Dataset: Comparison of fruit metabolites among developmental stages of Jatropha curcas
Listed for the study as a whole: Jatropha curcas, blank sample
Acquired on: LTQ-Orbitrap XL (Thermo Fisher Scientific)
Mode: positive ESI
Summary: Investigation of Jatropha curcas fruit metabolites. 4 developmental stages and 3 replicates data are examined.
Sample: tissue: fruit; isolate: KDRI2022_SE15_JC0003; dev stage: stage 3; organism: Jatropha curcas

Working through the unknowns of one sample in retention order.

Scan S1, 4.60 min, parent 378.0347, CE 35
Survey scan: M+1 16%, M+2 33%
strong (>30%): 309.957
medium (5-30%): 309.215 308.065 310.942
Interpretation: Reads as inorganic or metal-containing ion. A better scan would help confirm this.

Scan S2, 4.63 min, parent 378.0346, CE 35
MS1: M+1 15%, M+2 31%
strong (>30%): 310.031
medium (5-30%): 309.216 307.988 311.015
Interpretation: Reads as inorganic or metal-containing ion. A better scan would help confirm this.

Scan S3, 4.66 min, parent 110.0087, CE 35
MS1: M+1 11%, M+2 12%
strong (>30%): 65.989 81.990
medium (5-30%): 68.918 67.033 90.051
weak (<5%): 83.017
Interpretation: Reads as inorganic or metal-containing ion. A better scan would help confirm this.

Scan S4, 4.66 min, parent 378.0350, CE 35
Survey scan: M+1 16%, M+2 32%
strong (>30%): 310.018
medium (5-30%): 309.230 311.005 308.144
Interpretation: Reads as inorganic or metal-containing ion. A better scan would help confirm this.

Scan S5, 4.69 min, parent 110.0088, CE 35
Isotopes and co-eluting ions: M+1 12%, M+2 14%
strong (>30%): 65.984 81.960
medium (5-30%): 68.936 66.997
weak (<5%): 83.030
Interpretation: Reads as inorganic or metal-containing ion.

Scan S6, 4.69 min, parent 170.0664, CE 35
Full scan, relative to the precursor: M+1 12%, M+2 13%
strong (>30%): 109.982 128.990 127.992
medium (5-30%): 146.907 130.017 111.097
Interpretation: Probably not a sample metabolite as such: magnesium adduct ion, MgC7H11N2Na+. A better scan would help confirm this.

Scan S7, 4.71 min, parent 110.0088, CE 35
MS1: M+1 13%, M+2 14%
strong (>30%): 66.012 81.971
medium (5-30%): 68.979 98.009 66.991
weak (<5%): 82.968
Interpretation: Reads as inorganic or metal-containing ion. A better scan would help confirm this.

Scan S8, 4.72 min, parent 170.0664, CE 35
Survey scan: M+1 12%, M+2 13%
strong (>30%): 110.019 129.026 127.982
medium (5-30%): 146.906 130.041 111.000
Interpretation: Probably not a sample metabolite as such: magnesium adduct ion, MgC4H10N4O2+.

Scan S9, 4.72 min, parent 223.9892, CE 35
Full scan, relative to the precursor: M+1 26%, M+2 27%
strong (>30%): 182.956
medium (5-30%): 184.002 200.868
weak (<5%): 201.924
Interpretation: Reads as inorganic or metal-containing ion.

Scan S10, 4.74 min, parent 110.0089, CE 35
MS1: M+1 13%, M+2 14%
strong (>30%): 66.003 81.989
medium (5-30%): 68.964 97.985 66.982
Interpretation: Reads as inorganic or metal-containing ion. A better scan would help confirm this.

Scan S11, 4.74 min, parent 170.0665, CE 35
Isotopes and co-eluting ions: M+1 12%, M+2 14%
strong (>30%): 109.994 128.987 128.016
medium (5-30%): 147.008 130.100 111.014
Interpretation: Probably not a sample metabolite as such: magnesium adduct ion, MgC7H11N2Na+. A better scan would help confirm this.

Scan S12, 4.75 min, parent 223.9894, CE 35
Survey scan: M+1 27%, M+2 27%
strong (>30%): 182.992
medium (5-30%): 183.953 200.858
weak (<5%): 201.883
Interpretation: Reads as inorganic or metal-containing ion. A better scan would help confirm this.

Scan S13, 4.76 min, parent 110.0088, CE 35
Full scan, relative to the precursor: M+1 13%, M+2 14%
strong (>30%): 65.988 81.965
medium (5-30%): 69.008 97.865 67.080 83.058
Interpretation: Reads as inorganic or metal-containing ion. A better scan would help confirm this.

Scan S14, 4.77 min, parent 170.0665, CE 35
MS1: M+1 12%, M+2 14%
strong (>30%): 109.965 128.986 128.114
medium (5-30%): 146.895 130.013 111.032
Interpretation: Probably not a sample metabolite as such: magnesium adduct ion, MgC7H11N2Na+. A better scan would help confirm this.

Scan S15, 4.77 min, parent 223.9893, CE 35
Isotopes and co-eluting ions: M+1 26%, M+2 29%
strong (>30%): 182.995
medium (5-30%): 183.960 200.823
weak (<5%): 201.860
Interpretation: Reads as inorganic or metal-containing ion. A better scan would help confirm this.

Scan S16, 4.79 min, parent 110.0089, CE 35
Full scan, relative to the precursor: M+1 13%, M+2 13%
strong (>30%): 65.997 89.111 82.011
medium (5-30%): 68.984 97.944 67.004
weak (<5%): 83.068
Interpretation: Reads as inorganic or metal-containing ion. A better scan would help confirm this.

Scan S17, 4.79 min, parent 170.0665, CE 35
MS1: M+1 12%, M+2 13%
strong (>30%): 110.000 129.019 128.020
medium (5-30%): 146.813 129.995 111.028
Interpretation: Probably not a sample metabolite as such: magnesium adduct ion, MgC7H11N2Na+.

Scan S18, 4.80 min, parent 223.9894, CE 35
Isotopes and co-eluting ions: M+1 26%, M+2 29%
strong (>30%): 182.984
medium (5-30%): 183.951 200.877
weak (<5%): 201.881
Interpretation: Reads as inorganic or metal-containing ion.

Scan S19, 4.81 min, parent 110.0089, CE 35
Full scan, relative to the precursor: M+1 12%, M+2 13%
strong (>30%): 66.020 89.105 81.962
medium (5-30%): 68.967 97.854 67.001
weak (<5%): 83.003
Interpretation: Reads as inorganic or metal-containing ion. A better scan would help confirm this.

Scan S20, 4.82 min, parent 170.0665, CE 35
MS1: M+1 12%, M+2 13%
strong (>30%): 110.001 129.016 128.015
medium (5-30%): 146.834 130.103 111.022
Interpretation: Probably not a sample metabolite as such: magnesium adduct ion, MgC7H11N2Na+.

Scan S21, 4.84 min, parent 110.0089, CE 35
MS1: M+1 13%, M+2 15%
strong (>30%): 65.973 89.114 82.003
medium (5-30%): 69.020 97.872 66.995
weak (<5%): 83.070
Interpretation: Reads as inorganic or metal-containing ion. A better scan would help confirm this.

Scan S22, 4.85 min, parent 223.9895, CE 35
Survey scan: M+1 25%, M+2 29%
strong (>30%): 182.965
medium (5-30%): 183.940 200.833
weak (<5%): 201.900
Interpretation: Reads as inorganic or metal-containing ion.

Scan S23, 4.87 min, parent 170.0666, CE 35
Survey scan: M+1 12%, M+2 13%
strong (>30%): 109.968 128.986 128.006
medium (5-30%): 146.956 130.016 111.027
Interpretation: Probably not a sample metabolite as such: magnesium adduct ion, MgC7H11N2Na+. A better scan would help confirm this.

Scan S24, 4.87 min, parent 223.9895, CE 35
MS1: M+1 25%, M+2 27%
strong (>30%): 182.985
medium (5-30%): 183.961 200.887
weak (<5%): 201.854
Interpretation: Reads as inorganic or metal-containing ion.

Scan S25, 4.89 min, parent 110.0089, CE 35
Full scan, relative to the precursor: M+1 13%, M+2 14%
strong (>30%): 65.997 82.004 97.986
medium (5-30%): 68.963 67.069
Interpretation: Reads as inorganic or metal-containing ion. A better scan would help confirm this.
